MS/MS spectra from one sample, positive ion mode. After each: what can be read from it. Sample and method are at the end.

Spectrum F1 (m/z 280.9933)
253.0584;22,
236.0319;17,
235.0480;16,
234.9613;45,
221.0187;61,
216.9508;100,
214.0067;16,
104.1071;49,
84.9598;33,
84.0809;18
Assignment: Likely inorganic or metal-containing ion. Observed at 13 s.

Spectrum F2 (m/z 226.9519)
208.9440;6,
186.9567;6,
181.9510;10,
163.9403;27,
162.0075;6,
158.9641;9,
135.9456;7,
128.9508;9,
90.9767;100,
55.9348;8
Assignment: Likely inorganic or metal-containing ion. Observed at 10 s.

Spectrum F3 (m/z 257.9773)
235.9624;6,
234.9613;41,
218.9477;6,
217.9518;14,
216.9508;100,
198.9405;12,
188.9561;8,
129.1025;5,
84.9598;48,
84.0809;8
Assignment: Likely inorganic or metal-containing ion. Observed at 12 s.

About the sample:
Organism or sample type: Homo sapiens
Instrument: Q Exactive
Preparation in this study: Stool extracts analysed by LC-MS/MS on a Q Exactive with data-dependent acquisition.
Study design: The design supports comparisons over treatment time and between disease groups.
Time: week 3
Clinical group: inflammatory bowel disease
Material: feces
Study: Untargeted Metabolomics Samples UCSD
MassIVE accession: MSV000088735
